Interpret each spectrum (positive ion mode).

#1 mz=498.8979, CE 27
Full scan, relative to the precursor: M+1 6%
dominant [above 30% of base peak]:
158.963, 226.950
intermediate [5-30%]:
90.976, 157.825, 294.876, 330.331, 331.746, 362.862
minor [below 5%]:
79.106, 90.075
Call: Reads as inorganic or metal-containing ion. RT = 0.2 min

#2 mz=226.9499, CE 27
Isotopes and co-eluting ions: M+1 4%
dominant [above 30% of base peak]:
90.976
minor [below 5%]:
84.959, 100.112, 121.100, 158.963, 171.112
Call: Reads as inorganic or metal-containing ion. RT = 0.2 min

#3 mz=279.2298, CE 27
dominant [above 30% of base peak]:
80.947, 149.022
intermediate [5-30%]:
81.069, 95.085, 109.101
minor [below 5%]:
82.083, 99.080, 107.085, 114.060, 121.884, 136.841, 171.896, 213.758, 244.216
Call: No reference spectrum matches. No formula scored well. Small ions: 109.101 C8H13+, 95.085 C7H11+, 81.069 C6H9+. The spectrum may be mixed. RT = 0.2 min

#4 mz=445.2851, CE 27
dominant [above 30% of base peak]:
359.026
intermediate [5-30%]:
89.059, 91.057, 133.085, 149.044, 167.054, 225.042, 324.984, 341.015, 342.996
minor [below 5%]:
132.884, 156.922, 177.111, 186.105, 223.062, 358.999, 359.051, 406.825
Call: Reads as siloxane background ion. The spectrum may be mixed. RT = 0.3 min

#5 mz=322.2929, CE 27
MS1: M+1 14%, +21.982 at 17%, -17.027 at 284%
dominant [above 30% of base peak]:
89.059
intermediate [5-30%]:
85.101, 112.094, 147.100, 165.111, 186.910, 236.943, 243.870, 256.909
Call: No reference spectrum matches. No formula scored well. Small ions: 89.059 C4H9O2+, 85.101 C6H13+. Commonly read as 89.059 (polyethylene glycol unit), though other structures fit. RT = 0.3 min

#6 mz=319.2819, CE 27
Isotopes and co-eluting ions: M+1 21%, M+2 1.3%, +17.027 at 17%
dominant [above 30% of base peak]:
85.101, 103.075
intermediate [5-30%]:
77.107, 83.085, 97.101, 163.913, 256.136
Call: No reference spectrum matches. No formula scored well. Small ions: 103.075 C5H11O2+, 97.101 C7H13+, 85.101 C6H13+, 83.085 C6H11+. RT = 0.3 min

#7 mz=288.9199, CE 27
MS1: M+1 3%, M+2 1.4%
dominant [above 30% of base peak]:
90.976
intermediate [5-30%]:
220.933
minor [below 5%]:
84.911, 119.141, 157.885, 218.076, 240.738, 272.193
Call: Reads as inorganic or metal-containing ion. RT = 0.3 min

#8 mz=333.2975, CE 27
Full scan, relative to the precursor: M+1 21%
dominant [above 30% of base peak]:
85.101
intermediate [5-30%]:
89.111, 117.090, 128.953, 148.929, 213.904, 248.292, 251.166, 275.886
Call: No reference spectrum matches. No formula scored well. Small ions: 117.090 C6H13O2+, 85.101 C6H13+. RT = 0.3 min

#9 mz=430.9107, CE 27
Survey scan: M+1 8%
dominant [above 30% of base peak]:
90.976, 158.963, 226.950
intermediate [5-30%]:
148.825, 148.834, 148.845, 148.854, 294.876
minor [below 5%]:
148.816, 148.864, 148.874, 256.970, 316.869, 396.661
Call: Reads as inorganic or metal-containing ion. RT = 0.3 min

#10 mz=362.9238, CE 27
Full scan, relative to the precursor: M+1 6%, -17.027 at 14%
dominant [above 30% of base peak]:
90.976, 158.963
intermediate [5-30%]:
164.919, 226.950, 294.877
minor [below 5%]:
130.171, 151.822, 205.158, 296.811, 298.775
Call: Reads as salt cluster ion (C5H5O10Na6+). RT = 0.3 min

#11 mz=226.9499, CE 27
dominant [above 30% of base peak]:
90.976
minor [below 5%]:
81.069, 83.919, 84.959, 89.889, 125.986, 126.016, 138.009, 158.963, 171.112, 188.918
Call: Reads as salt cluster ion (C3HO4F3Na3+). RT = 0.3 min

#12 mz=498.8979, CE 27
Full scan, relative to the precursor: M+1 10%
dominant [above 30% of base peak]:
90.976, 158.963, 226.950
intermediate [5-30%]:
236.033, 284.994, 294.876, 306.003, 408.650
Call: Reads as salt cluster ion (C7H3O10F6Na6+). RT = 0.3 min

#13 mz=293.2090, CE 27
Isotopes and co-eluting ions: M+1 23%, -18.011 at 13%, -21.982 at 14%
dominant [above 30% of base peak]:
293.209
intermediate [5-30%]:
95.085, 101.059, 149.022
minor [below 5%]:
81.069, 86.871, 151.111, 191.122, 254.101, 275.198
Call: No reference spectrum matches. Tentative formulas, best first: C16H30NaO3+ 0.25. Mass differences fit H2O to 275.198. Small ions: 151.111 C10H15O+, 101.059 C5H9O2+, 95.085 C7H11+, 81.069 C6H9+. RT = 0.3 min

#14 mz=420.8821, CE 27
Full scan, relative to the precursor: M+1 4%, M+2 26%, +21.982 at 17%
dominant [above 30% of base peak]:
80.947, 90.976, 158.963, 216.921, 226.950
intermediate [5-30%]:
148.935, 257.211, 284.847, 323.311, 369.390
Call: Reads as inorganic or metal-containing ion. RT = 0.3 min

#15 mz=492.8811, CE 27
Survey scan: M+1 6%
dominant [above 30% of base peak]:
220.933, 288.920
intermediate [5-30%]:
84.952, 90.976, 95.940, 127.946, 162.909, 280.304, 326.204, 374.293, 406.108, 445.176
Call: Reads as inorganic or metal-containing ion. RT = 0.3 min

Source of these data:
Sample origin: Helicoverpa armigera
Acquired on: Thermo Fusion Tribrid Orbitrap
Study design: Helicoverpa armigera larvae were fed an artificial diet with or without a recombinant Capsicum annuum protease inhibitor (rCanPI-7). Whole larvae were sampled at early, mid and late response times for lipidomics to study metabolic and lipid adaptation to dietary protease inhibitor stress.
Sample metadata: treatment: artificial diet with rCanPI-7 protease inhibitor; material: whole larvae; time: early response (0.5-6 h); medium: artificial diet; method: positive mode
Title: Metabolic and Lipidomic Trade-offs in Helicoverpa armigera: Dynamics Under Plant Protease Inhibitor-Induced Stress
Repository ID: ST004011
